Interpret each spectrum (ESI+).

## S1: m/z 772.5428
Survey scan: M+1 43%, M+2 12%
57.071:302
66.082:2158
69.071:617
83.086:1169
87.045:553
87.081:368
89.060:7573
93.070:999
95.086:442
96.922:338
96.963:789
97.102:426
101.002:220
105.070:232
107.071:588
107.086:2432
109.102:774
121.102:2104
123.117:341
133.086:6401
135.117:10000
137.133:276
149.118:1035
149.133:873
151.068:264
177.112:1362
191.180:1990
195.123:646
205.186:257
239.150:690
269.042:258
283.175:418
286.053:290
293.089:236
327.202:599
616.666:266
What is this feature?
Best ion formula, uncertain: C38H78NO14+. The call may need more than this one scan. (p = 0.80). Elutes at 1.2 min. CE 27.5.
Assigned peaks: 327.202 C14H31O8+; 283.175 C12H27O7+; 239.150 C10H23O6+; 195.123 C8H19O5+; 191.180 C14H23+; 177.112 C8H17O4+; 133.086 C6H13O3+; 109.102 C8H13+; 107.086 C8H11+; 107.071 C4H11O3+; 97.102 C7H13+; 95.086 C7H11+; 93.070 C7H9+; 89.060 C4H9O2+; 87.045 C4H7O2+; 83.086 C6H11+; 69.071 C5H9+

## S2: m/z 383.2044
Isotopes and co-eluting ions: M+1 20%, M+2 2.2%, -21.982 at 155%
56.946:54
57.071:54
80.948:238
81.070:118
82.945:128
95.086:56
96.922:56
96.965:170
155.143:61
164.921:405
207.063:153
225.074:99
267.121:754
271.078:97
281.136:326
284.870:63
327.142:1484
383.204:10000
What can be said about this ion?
Likely Tributyl citrate, CCCCOC(=O)CC(O)(CC(=O)OCCCC)C(=O)OCCCC (C18H32O7, [M+Na]+). Likely class: Carboxylic acids and derivatives. (p = 0.86). Elutes at 1.2 min. CE 27.5.
Assigned peaks: 383.204 C18H32NaO7+ precursor; 327.142 C14H24NaO7+ (C4H8 lost); 281.136 C13H22NaO5+ (C5H10O2 lost); 267.121 C12H20NaO5+ (C6H12O2 lost); 225.074 C9H14NaO5+ (C9H18O2 lost); 207.063 C9H12NaO4+ (C9H20O3 lost); 155.143 C10H19O+; 81.070 C6H9+
Candidates for C18H32O7 [M+Na]+, with the chance of each: Tributyl citrate, CCCCOC(=O)CC(O)(CC(=O)OCCCC)C(=O)OCCCC 86%; tris(2-methylpropyl) 2-hydroxypropane-1,2,3-tricarboxylate, CC(C)COC(=O)CC(O)(CC(=O)OCC(C)C)C(=O)OCC(C)C 6%; not listed 8%

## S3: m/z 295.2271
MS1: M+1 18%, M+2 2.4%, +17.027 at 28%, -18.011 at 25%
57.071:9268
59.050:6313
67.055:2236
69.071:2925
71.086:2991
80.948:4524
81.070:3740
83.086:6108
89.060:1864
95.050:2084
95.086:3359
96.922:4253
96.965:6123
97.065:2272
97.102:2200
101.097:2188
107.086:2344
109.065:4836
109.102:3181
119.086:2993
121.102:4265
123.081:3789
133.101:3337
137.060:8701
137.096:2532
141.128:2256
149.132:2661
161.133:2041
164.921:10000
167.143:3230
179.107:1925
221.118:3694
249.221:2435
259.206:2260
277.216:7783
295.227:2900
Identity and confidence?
Ion C18H31O3+, likely [M+H]+ of C18H30O3; structure open. (p = 0.74). Elutes at 1.2 min. CE 27.5.
Assigned peaks: 295.227 C18H31O3+ precursor; 259.206 C18H27O+ (2 H2O lost); 179.107 C11H15O2+ (C7H16O lost); 167.143 C11H19O+ (C7H12O2 lost); 161.133 C12H17+ (C6H14O3 lost); 141.128 C9H17O+ (C9H14O2 lost); 137.096 C9H13O+ (C9H18O2 lost); 137.060 C8H9O2+ (C10H22O lost); 133.101 C10H13+ (C8H18O3 lost); 123.081 C8H11O+ (C10H20O2 lost); 119.086 C9H11+ (C9H20O3 lost); 109.102 C8H13+ (C10H18O3 lost); 109.065 C7H9O+ (C11H22O2 lost); 107.086 C8H11+ (C10H20O3 lost); 101.097 C6H13O+ (C12H18O2 lost); 97.102 C7H13+ (C11H18O3 lost); 97.065 C6H9O+ (C12H22O2 lost); 95.086 C7H11+; 95.050 C6H7O+; 83.086 C6H11+; 81.070 C6H9+; 71.086 C5H11+; 69.071 C5H9+; 67.055 C5H7+; 59.050 C3H7O+; 57.071 C4H9+

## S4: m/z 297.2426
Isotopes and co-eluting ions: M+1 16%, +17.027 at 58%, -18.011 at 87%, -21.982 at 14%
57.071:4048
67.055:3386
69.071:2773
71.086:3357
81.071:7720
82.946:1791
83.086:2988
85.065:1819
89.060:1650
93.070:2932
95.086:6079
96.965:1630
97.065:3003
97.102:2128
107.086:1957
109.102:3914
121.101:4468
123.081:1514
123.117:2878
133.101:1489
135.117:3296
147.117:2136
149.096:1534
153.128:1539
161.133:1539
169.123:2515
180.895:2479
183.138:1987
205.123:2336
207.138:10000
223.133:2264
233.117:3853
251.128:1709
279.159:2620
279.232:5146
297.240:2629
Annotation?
Ion formula C18H33O3+; adduct and structure open. (p = 1.00). Elutes at 1.2 min. CE 27.5.
Assigned peaks: 279.232 C18H31O2+ (H2O lost); 183.138 C11H19O2+ (C7H14O lost); 169.123 C10H17O2+ (C8H16O lost); 161.133 C12H17+ (C6H16O3 lost); 153.128 C10H17O+ (C8H16O2 lost); 149.096 C10H13O+ (C8H20O2 lost); 147.117 C11H15+ (C7H18O3 lost); 133.101 C10H13+ (C8H20O3 lost); 123.081 C8H11O+ (C10H22O2 lost); 109.102 C8H13+ (C10H20O3 lost); 107.086 C8H11+ (C10H22O3 lost); 97.102 C7H13+; 97.065 C6H9O+; 95.086 C7H11+; 93.070 C7H9+; 85.065 C5H9O+; 83.086 C6H11+; 81.071 C6H9+; 71.086 C5H11+; 69.071 C5H9+; 67.055 C5H7+; 57.071 C4H9+

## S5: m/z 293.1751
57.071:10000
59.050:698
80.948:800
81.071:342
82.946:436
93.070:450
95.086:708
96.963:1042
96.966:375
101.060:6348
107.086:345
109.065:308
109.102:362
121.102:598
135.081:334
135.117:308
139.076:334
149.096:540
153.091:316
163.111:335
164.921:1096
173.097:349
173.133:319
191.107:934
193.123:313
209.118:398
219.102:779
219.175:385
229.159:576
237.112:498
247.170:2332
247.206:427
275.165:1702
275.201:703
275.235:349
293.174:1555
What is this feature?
Ion C17H25O4+, likely [M+H]+ of C17H24O4; structure open. (p = 0.82) The spectrum may be mixed. Elutes at 1.2 min. CE 27.5.
Assigned peaks: 293.174 C17H25O4+ precursor; 275.165 C17H23O3+ (H2O lost); 247.170 C16H23O2+ (CH2O2 lost); 237.112 C13H17O4+ (C4H8 lost); 229.159 C16H21O+ (CH2O2 + H2O lost); 219.102 C13H15O3+ (C4H10O lost); 191.107 C12H15O2+ (C5H10O2 lost); 149.096 C10H13O+ (C7H12O3 lost); 101.060 C5H9O2+ (C12H16O2 lost); 95.086 C7H11+ (C10H14O4 lost); 93.070 C7H9+; 59.050 C3H7O+; 57.071 C4H9+

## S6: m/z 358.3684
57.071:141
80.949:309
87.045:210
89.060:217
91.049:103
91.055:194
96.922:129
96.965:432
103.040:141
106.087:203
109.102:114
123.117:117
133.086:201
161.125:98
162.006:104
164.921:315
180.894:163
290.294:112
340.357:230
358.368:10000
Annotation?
Best ion formula, uncertain: C22H48NO2+. The spectrum may be mixed. Elutes at 1.2 min. CE 27.5.

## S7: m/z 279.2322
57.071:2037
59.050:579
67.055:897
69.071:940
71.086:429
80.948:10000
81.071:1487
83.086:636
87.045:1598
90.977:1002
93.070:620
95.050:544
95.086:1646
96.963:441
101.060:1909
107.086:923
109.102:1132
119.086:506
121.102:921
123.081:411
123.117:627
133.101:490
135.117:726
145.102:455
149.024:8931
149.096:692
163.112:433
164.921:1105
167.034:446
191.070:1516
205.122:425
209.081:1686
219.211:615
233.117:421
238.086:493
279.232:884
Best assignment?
Ion formula C18H31O2+; adduct and structure open. A better scan would help confirm this. Much of the strong signal is not assigned to this ion. The spectrum may be mixed. Elutes at 1.2 min. CE 27.5.

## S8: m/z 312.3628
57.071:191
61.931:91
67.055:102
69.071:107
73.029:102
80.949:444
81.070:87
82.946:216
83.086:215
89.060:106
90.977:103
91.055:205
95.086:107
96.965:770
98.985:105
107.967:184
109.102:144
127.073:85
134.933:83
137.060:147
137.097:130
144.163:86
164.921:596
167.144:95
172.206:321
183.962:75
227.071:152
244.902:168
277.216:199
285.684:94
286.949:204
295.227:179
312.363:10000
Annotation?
Best ion formula, uncertain: C21H46N+. A better scan would help confirm this. The spectrum may be mixed. Elutes at 1.2 min. CE 27.5.

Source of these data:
Organism: Homo sapiens
Instrument: Thermo Q Exactive Orbitrap
Preparation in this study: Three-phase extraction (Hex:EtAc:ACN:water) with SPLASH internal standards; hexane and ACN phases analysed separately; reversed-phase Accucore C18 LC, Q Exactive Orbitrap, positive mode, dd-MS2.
Sample: clinical group: healthy; material: adipose tissue; extract: hexane phase (neutral lipids); extraction phase: HEX; chromatography: Reversed phase; Thermo Accucore C18 (150 x 2.1mm,2.6um)
Dataset: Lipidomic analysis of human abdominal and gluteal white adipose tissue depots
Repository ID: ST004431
